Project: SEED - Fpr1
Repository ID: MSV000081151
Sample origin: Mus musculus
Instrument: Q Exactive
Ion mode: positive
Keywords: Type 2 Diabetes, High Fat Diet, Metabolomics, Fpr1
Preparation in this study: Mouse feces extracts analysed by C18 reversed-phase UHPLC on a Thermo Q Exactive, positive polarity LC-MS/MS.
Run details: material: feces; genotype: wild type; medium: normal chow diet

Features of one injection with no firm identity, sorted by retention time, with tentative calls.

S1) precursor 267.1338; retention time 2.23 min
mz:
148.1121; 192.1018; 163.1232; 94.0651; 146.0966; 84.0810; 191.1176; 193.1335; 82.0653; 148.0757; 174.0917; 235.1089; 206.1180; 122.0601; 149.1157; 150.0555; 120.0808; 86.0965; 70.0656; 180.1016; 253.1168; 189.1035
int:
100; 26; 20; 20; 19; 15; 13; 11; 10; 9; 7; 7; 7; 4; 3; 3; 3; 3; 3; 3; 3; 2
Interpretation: Best ion formula, uncertain: C13H19N2O4+. Estimated probability 0.66.
Peak assignments: 235.1089: C12H15N2O3+; 206.1180: C12H16NO2+; 193.1335: C11H17N2O+; 192.1018: C11H14NO2+; 191.1176: C11H15N2O+; 174.0917: C11H12NO+; 163.1232: C10H15N2+; 148.1121: C10H14N+; 148.0757: C9H10NO+; 146.0966: C10H12N+; 94.0651: C6H8N+; 84.0810: C5H10N+; 82.0653: C5H8N+

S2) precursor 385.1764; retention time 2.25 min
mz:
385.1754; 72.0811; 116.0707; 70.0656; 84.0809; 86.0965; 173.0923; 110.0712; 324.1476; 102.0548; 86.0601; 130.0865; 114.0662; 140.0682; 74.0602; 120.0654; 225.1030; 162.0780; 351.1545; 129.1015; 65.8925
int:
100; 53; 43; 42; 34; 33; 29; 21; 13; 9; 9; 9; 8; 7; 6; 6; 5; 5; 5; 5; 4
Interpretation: By mass alone: 130.0865 C6H12NO2+, 120.0654 C4H10NO3+, 116.0707 C5H10NO2+, 102.0548 C4H8NO2+, 86.0965 C5H12N+, 86.0601 C4H8NO+, 84.0809 C5H10N+, 74.0602 C3H8NO+, 72.0811 C4H10N+, 70.0656 C4H8N+. Possible markers: 86.0965 (leucine or isoleucine immonium), 84.0809 (lysine or pipecolate immonium), 70.0656 (proline immonium).

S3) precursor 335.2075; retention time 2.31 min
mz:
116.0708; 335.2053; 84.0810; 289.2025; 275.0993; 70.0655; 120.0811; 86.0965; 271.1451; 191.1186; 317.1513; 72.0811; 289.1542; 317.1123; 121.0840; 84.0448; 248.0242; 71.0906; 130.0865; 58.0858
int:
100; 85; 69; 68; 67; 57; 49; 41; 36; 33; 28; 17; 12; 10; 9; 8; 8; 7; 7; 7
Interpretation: Neutral losses: CH2O2 to 289.2025. Candidate ion formulas, none certain: C17H27N4O3+ (score 0.75, explains 75%). If right, neutral C17H26N4O3, [M+H]+. Under C17H27N4O3+: fragments: 289.2025 C16H25N4O+, 289.1542 C16H21N2O3+, 271.1451 C16H19N2O2+, 191.1186 C11H15N2O+, 130.0865 C6H12NO2+, 120.0811 C8H10N+, 116.0708 C5H10NO2+, 86.0965 C5H12N+, 84.0810 C5H10N+, 84.0448 C4H6NO+, 72.0811 C4H10N+, 70.0655 C4H8N+.

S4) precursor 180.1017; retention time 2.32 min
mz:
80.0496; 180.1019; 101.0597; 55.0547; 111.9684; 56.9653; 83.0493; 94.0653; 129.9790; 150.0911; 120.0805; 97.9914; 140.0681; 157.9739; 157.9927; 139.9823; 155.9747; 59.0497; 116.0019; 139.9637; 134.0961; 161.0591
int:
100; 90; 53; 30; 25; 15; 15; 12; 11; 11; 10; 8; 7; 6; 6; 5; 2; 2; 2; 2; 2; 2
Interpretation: Best ion formula, uncertain: C10H14NO2+. Estimated probability 0.84.
Peak assignments: 180.1019: precursor; 150.0911: C9H12NO+; 120.0805: C8H10N+; 101.0597: C5H9O2+; 94.0653: C6H8N+; 83.0493: C5H7O+; 80.0496: C5H6N+; 55.0547: C4H7+
Chance of each structure for C10H14NO2 [M]+: carboxybutylpyridinium, O=C(O)CCCC[n+]1ccccc1 (24%); none of these (76%)

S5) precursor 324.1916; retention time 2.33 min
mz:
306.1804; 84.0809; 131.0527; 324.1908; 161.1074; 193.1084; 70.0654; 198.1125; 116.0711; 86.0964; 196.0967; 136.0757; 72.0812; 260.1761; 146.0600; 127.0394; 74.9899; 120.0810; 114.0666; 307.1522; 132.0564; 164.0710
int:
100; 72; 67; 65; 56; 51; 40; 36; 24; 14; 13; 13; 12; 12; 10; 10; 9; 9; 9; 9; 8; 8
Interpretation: Neutral losses: H2O to 306.1804, CH2O2 + H2O to 260.1761. By mass alone: 161.1074 C10H13N2+, 127.0394 C6H7O3+, 120.0810 C8H10N+, 116.0711 C5H10NO2+, 86.0964 C5H12N+, 84.0809 C5H10N+, 72.0812 C4H10N+, 70.0654 C4H8N+. Possible markers: 84.0809 (lysine or pipecolate immonium), 70.0654 (proline immonium).

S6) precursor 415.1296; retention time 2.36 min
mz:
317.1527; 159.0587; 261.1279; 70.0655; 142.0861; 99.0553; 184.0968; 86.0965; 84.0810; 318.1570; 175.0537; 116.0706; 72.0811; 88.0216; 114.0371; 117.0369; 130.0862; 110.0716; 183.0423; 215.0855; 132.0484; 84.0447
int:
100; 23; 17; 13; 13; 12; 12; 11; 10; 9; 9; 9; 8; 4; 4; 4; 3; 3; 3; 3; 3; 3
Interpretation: [M+H]+ of C14H27N2O8PS, probably CCC(=O)SCCNC(=O)CCNC(=O)C(O)C(C)(C)COP(=O)(O)O. Class: Carboxylic acids and derivatives. Estimated probability 0.75.
Peak assignments: 317.1527: C14H25N2O4S+ (*CC(C)(C)C(O)C(=O)NCCC(=O)NCCSC(=O)CC); 261.1279: C11H21N2O3S+; 184.0968: C9H14NO3+; 159.0587: C6H11N2OS+; 142.0861: C7H12NO2+; 116.0706: C5H10NO2+; 99.0553: C4H7N2O+; 86.0965: C5H12N+; 84.0810: C5H10N+; 72.0811: C4H10N+; 70.0655: C4H8N+
Chance of each structure for C14H27N2O8PS [M+H]+: CCC(=O)SCCNC(=O)CCNC(=O)C(O)C(C)(C)COP(=O)(O)O (75%); none of these (25%)

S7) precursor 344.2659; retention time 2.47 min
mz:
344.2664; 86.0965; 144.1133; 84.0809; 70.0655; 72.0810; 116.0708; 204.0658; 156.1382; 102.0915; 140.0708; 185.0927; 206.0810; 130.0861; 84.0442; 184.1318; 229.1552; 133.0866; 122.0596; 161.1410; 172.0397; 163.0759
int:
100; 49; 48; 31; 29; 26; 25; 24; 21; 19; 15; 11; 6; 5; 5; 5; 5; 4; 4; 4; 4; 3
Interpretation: By mass alone: 133.0866 C6H13O3+, 116.0708 C5H10NO2+, 86.0965 C5H12N+, 84.0809 C5H10N+, 84.0442 C4H6NO+, 72.0810 C4H10N+, 70.0655 C4H8N+. Possible markers: 86.0965 (leucine or isoleucine immonium), 84.0809 (lysine or pipecolate immonium), 70.0655 (proline immonium).

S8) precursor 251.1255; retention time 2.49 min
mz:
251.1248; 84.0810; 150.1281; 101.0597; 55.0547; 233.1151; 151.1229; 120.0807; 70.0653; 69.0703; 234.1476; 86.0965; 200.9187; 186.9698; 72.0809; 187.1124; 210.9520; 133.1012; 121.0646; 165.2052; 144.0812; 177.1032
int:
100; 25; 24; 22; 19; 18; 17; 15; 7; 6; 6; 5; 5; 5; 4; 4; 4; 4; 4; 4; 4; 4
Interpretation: Neutral losses: H2O to 233.1151. By mass alone: 144.0812 C10H10N+, 120.0807 C8H10N+, 86.0965 C5H12N+, 84.0810 C5H10N+, 72.0809 C4H10N+, 70.0653 C4H8N+, 69.0703 C5H9+, 55.0547 C4H7+. Possible markers: 120.0807 (phenylalanine immonium), 86.0965 (leucine or isoleucine immonium), 84.0810 (lysine or pipecolate immonium).

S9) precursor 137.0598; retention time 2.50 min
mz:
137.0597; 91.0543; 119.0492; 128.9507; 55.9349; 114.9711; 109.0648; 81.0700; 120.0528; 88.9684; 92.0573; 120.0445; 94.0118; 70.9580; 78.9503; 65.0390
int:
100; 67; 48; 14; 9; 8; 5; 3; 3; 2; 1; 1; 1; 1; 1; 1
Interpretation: Tentatively Phenylacetic acid, O=C(O)Cc1ccccc1 (C8H8O2, [M+H]+). Estimated probability 0.69.
Peak assignments: 137.0597: precursor; 119.0492: C8H7O+; 109.0648: C7H9O+; 91.0543: C7H7+; 81.0700: C6H9+
Chance of each structure for C8H8O2 [M+H]+: Phenylacetic acid, O=C(O)Cc1ccccc1 (69%); 2'-Hydroxyacetophenone, CC(=O)c1ccccc1O (5%); 3,4-Dihydroxystyrene, C=Cc1ccc(O)c(O)c1 (4%); none of these (22%)

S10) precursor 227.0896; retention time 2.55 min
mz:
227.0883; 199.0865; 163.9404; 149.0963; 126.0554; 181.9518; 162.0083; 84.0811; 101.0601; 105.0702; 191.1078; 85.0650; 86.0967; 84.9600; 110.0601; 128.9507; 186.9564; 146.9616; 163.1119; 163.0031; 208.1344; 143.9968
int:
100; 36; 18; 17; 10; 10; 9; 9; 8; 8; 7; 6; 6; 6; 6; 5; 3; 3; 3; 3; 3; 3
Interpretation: By mass alone: 101.0601 C5H9O2+, 85.0650 C5H9O+, 84.0811 C5H10N+. Possible markers: 84.0811 (lysine or pipecolate immonium).

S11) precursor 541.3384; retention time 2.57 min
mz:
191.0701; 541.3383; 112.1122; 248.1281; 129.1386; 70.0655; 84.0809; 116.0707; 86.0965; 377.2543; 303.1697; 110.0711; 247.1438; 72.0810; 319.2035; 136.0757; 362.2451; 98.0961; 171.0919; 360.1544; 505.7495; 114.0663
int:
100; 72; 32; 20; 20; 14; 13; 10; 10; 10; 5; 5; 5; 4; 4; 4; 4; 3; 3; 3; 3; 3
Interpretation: Ion C30H45N4O5+, likely [M+H]+ of C30H44N4O5; structure open. Estimated probability 0.87.
Peak assignments: 541.3383: precursor; 377.2543: C20H33N4O3+; 303.1697: C17H23N2O3+; 248.1281: C14H18NO3+; 247.1438: C14H19N2O2+; 191.0701: C11H11O3+; 129.1386: C7H17N2+; 116.0707: C5H10NO2+; 112.1122: C7H14N+; 110.0711: C5H8N3+; 86.0965: C5H12N+; 84.0809: C5H10N+; 70.0655: C4H8N+

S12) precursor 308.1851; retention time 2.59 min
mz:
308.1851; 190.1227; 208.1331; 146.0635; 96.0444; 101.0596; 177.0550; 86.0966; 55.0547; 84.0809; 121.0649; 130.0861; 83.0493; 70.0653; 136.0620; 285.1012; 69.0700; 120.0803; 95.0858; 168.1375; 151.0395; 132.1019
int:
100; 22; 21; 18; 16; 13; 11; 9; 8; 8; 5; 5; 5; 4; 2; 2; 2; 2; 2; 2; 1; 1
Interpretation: Best ion formula, uncertain: C17H26NO4+. A better scan would help confirm this. Estimated probability 0.75.
Peak assignments: 308.1851: precursor; 208.1331: C12H18NO2+; 190.1227: C12H16NO+; 177.0550: C10H9O3+; 168.1375: C10H18NO+; 151.0395: C8H7O3+; 132.1019: C6H14NO2+; 130.0861: C6H12NO2+; 121.0649: C8H9O+; 120.0803: C8H10N+; 101.0596: C5H9O2+; 96.0444: C5H6NO+; 95.0858: C7H11+; 86.0966: C5H12N+; 84.0809: C5H10N+; 83.0493: C5H7O+; 70.0653: C4H8N+; 69.0700: C5H9+; 55.0547: C4H7+

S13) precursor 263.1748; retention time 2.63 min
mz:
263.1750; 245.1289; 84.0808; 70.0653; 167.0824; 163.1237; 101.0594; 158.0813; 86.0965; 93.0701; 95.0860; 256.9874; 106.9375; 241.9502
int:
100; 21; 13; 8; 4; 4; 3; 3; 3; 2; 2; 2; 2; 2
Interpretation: By mass alone: 95.0860 C7H11+, 93.0701 C7H9+, 86.0965 C5H12N+, 84.0808 C5H10N+, 70.0653 C4H8N+. Possible markers: 84.0808 (lysine or pipecolate immonium), 70.0653 (proline immonium).

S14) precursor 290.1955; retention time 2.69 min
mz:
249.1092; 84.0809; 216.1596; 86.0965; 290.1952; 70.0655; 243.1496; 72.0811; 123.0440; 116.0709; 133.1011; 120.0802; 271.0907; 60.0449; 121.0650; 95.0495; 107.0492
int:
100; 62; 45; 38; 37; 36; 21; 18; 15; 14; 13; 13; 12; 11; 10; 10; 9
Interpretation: By mass alone: 133.1011 C10H13+, 116.0709 C5H10NO2+, 86.0965 C5H12N+, 84.0809 C5H10N+, 72.0811 C4H10N+, 70.0655 C4H8N+, 60.0449 C2H6NO+. Possible markers: 86.0965 (leucine or isoleucine immonium), 84.0809 (lysine or pipecolate immonium), 70.0655 (proline immonium).

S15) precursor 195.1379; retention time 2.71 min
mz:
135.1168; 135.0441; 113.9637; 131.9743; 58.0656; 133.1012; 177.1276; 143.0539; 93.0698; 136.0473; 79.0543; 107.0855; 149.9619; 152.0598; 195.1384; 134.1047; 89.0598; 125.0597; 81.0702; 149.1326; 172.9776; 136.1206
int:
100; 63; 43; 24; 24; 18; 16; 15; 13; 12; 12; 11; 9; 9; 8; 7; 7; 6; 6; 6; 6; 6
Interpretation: Ion C12H19O2+, likely [M+H]+ of C12H18O2; structure open.

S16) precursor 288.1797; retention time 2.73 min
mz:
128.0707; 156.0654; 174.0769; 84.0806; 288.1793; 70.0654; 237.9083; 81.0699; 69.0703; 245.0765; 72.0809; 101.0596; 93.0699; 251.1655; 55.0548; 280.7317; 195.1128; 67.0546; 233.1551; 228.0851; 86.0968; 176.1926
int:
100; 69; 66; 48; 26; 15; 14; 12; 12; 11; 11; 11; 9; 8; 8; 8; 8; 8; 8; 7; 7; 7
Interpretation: Ion C14H26NO5+, likely [M+H]+ of C14H25NO5; structure open. Estimated probability 0.77.
Peak assignments: 288.1793: precursor; 174.0769: C7H12NO4+; 156.0654: C7H10NO3+; 128.0707: C6H10NO2+; 101.0596: C5H9O2+; 93.0699: C7H9+; 86.0968: C5H12N+; 84.0806: C5H10N+; 81.0699: C6H9+; 72.0809: C4H10N+; 70.0654: C4H8N+; 69.0703: C5H9+; 67.0546: C5H7+; 55.0548: C4H7+
Chance of each structure for C14H25NO5 [M+H]+: CC(C)(C)OC(=O)N1CCCC(C(=O)OCCCO)C1 (in silico) (12%); O=C(OCCCCCCCO)C1CCCN(C(=O)O)C1 (in silico) (4%); none of these (84%)

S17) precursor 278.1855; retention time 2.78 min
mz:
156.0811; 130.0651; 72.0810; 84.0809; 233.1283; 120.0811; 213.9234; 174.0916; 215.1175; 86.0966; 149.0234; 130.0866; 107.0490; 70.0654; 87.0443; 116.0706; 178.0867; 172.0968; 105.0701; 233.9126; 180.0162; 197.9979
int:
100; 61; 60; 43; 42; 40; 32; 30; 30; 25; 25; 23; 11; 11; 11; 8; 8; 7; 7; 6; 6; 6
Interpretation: Ion C15H24N3O2+, likely [M+NH4]+ of C15H20N2O2; structure open. Class: Indoles and derivatives. Estimated probability 0.75.
Peak assignments: 233.1283: C13H17N2O2+; 215.1175: C13H15N2O+; 178.0867: C10H12NO2+; 174.0916: C11H12NO+; 130.0866: C6H12NO2+; 130.0651: C9H8N+; 120.0811: C8H10N+; 116.0706: C5H10NO2+; 107.0490: C7H7O+; 105.0701: C8H9+; 87.0443: C4H7O2+; 86.0966: C5H12N+; 84.0809: C5H10N+; 72.0810: C4H10N+; 70.0654: C4H8N+
Chance of each structure for C15H20N2O2 [M+NH4]+: N-[(2S)-1-hydroxy-3-(1H-indol-3-yl)propan-2-yl]butanamide, CCCC(=O)NC(CO)Cc1c[nH]c2ccccc12 (26%); CC(C)C(=O)NC(CO)Cc1c[nH]c2ccccc12 (in silico) (3%); none of these (71%)

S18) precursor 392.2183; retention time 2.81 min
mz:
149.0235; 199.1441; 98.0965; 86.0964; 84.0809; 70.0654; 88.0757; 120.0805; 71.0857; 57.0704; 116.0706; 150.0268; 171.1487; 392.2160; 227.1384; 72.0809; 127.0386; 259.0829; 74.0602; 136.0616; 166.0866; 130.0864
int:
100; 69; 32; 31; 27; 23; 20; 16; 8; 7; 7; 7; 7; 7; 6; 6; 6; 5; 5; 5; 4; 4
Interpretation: Best ion formula, uncertain: C20H30N3O5+. Estimated probability 0.56.
Peak assignments: 392.2160: precursor; 227.1384: C11H19N2O3+; 199.1441: C10H19N2O2+; 171.1487: C9H19N2O+; 166.0866: C9H12NO2+; 149.0235: C8H5O3+; 130.0864: C6H12NO2+; 127.0386: C6H7O3+; 120.0805: C8H10N+; 116.0706: C5H10NO2+; 98.0965: C6H12N+; 88.0757: C4H10NO+; 86.0964: C5H12N+; 84.0809: C5H10N+; 74.0602: C3H8NO+; 72.0809: C4H10N+; 71.0857: C5H11+; 70.0654: C4H8N+; 57.0704: C4H9+

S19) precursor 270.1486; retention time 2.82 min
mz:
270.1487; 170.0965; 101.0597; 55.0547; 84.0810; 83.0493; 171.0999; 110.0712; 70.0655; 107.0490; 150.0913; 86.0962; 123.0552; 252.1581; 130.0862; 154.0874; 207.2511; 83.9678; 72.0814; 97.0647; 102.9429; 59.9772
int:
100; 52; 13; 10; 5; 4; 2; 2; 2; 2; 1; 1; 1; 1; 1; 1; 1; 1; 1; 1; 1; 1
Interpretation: Ion C17H20NO2+, likely [M]+ of C17H20NO2; structure open. Estimated probability 0.77.
Peak assignments: 270.1487: precursor; 170.0965: C12H12N+; 101.0597: C5H9O2+; 84.0810: C5H10N+; 83.0493: C5H7O+; 55.0547: C4H7+
Chance of each structure for C17H20NO2 [M]+: O=C(O)CCCC[n+]1ccc(Cc2ccccc2)cc1 (in silico) (9%); O=C(O)CCCC[n+]1cccc(Cc2ccccc2)c1 (in silico) (8%); none of these (83%)

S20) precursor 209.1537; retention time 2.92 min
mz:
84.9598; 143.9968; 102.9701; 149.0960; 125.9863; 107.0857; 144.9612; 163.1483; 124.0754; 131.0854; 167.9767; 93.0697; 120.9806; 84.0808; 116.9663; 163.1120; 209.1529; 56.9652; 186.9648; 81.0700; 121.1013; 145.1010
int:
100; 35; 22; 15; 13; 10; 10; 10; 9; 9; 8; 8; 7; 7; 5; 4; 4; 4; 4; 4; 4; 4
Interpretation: Best ion formula, uncertain: C13H21O2+. Much of the strong signal is not assigned to this ion.

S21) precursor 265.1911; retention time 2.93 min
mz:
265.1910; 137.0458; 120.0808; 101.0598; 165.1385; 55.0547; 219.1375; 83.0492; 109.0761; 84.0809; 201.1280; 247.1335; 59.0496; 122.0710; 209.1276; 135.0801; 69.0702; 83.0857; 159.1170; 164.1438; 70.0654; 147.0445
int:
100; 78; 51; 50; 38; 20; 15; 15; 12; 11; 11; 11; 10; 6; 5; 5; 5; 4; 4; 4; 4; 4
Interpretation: By mass alone: 165.1385 C10H17N2+, 164.1438 C11H18N+, 159.1170 C12H15+, 120.0808 C8H10N+, 109.0761 C6H9N2+, 84.0809 C5H10N+, 83.0857 C6H11+, 69.0702 C5H9+, 59.0496 C3H7O+, 55.0547 C4H7+. Possible markers: 120.0808 (phenylalanine immonium).

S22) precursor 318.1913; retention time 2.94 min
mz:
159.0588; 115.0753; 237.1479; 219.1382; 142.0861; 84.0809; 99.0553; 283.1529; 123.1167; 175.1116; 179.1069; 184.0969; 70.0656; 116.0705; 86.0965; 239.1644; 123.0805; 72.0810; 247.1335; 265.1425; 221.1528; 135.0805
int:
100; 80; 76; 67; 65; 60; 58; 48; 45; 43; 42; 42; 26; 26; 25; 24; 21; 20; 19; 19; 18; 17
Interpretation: Best ion formula, uncertain: C15H28NO6+. This spectrum alone may not be enough to confirm it. Estimated probability 0.74.
Peak assignments: 283.1529: C15H23O5+; 265.1425: C15H21O4+; 247.1335: C15H19O3+; 239.1644: C14H23O3+; 237.1479: C14H21O3+; 221.1528: C14H21O2+; 219.1382: C14H19O2+; 184.0969: C9H14NO3+; 175.1116: C12H15O+; 142.0861: C7H12NO2+; 135.0805: C9H11O+; 123.1167: C9H15+; 123.0805: C8H11O+; 116.0705: C5H10NO2+; 115.0753: C6H11O2+; 86.0965: C5H12N+; 84.0809: C5H10N+; 72.0810: C4H10N+; 70.0656: C4H8N+
